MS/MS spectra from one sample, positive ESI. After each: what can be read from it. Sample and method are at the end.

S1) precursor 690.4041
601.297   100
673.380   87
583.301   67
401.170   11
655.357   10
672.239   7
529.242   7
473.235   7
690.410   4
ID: Losses from the precursor: NH3 to 673.380. Formula candidates: C44H53FN3O3+ (95% of fragment height); C41H54F2N3O4+ (95% of fragment height). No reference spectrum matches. It comes off at 660 s.

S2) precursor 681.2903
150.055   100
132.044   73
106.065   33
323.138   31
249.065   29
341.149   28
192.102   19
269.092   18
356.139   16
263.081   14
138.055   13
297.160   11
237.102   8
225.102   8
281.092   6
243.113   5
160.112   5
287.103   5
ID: Best ion formula, uncertain: C38H41N4O8+. It comes off at 668 s.
Fragment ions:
- 106.065 = C7H8N+
- 132.044 = C8H6NO+
- 138.055 = C7H8NO2+
- 150.055 = C8H8NO2+
- 160.112 = C11H14N+
- 192.102 = C11H14NO2+
- 225.102 = C14H13N2O+
- 237.102 = C15H13N2O+
- 243.113 = C14H15N2O2+
- 249.065 = C15H9N2O2+
- 263.081 = C16H11N2O2+
- 269.092 = C15H13N2O3+
- 281.092 = C16H13N2O3+
- 287.103 = C15H15N2O4+
- 297.160 = C18H21N2O2+
- 323.138 = C19H19N2O3+
- 341.149 = C19H21N2O4+
- 356.139 = C22H18N3O2+

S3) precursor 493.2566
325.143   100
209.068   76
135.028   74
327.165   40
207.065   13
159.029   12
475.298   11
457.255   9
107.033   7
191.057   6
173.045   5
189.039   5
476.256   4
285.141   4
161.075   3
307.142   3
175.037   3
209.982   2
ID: Ion C30H37O6+, likely [M+H]+ of C30H36O6; structure open. A better scan would help confirm this. It comes off at 672 s.
Fragment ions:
- 107.033 = C3H7O4+
- 135.028 = C4H7O5+
- 159.029 = C6H7O5+
- 173.045 = C7H9O5+
- 189.039 = C7H9O6+
- 207.065 = C11H11O4+
- 325.143 = C20H21O4+
Ranked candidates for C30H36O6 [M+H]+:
- C=C(C)c1ccc(OCC(O)COc2ccc(C(C)(C)c3ccc(OCC(O)CO)cc3)cc2)cc1 (in silico), p=16%
- something else, p=84%

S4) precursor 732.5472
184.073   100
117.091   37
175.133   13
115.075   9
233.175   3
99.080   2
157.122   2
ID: Small ions: 117.091 C6H13O2+, 115.075 C6H11O2+. No formula scored well. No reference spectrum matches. It comes off at 683 s.

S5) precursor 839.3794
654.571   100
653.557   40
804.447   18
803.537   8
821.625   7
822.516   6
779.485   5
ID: Best ion formula, uncertain: C40H64KO16+. Another ion of the same compound would help confirm this. It comes off at 689 s.

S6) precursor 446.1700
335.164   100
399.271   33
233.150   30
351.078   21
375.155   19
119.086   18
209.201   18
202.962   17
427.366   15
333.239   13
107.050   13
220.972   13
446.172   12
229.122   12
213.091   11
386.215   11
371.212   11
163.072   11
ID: Small ions: 119.086 C9H11+, 107.050 C7H7O+. No formula scored well. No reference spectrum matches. It comes off at 693 s.

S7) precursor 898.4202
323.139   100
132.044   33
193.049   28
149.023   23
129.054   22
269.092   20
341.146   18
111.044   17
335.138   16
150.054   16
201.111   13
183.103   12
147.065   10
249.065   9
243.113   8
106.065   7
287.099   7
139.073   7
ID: Small ions: 129.054 C6H9O3+, 111.044 C6H7O2+, 106.065 C7H8N+. No formula scored well. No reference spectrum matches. It comes off at 711 s.

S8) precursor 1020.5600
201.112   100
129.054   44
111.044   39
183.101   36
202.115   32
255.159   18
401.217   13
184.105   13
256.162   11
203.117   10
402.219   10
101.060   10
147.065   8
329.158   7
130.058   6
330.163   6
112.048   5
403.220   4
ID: Best ion formula, uncertain: C50H84NO20+. What was isolated is the M+2 isotope of that ion. It comes off at 725 s.

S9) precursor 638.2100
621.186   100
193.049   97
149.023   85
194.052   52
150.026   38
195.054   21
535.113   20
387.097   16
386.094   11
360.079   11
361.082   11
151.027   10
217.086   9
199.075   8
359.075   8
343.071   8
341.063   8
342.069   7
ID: Losses from the precursor: NH3 to 621.186. Formula candidates: C35H32N3O9+ (97% of fragment height). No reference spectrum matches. It comes off at 726 s.

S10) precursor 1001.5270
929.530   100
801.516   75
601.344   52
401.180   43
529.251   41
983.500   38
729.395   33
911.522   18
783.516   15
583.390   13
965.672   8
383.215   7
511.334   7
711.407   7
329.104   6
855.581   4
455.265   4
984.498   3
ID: Best ion formula, uncertain: C50H81O20+. Another ion of the same compound would help confirm this. It comes off at 731 s.

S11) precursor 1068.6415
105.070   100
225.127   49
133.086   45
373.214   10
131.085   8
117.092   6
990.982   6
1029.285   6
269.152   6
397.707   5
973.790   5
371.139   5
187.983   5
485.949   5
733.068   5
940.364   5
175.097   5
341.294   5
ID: Small ions: 133.086 C6H13O3+, 131.085 C10H11+, 117.092 C6H13O2+, 105.070 C8H9+. Possible markers: 133.086 (polyethylene glycol unit). No formula scored well. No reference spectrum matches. It comes off at 736 s.

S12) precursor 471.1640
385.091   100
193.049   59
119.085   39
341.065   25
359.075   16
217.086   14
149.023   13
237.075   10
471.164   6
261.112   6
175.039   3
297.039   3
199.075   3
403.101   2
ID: Ion C25H27O9+, likely [M+H]+ of C25H26O9; structure open. It comes off at 746 s.
Fragment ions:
- 119.085 = C9H11+
- 149.023 = C8H5O3+
- 193.049 = C10H9O4+
- 217.086 = C13H13O3+
- 237.075 = C12H13O5+
- 261.112 = C15H17O4+
- 341.065 = C18H13O7+
- 359.075 = C18H15O8+
- 385.091 = C20H17O8+ (C5H10O lost)
- 471.164 = precursor

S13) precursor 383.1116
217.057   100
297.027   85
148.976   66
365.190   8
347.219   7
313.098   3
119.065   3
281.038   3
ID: No formula scored well. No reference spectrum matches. It comes off at 763 s.

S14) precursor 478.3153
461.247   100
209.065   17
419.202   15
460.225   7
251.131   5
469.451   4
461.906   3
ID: Ion formula C27H44NO6+; adduct and structure open. A better scan would help confirm this. Some main peaks are unassigned, so the spectrum may be mixed. It comes off at 763 s.

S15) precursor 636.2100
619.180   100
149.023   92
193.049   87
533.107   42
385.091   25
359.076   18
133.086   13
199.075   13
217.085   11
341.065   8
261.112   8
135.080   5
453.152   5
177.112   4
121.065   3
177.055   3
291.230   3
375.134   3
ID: Ion C33H34NO12+, likely [M+NH4]+ of C33H30O12; structure open. It comes off at 786 s.
Fragment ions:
- 133.086 = C6H13O3+
- 135.080 = C9H11O+
- 149.023 = C8H5O3+
- 193.049 = C10H9O4+
- 199.075 = C13H11O2+
- 217.085 = C13H13O3+
- 261.112 = C15H17O4+
- 341.065 = C18H13O7+
- 359.076 = C18H15O8+
- 385.091 = C20H17O8+
- 453.152 = C25H25O8+
- 533.107 = C28H21O11+
- 619.180 = C33H31O12+ (NH3 lost)

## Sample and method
Organism or sample type: Homo sapiens
Instrument: LTQ Orbitrap Velos
Preparation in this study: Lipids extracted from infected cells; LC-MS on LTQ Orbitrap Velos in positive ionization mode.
Run details: time: 48 h post-infection; dose: MOI 5; method: lipidomics, positive ionization, LTQ Orbitrap Velos; material: cells; strain: 2B4; treatment: icSARS-CoV delta ORF6 mutant infection
Project: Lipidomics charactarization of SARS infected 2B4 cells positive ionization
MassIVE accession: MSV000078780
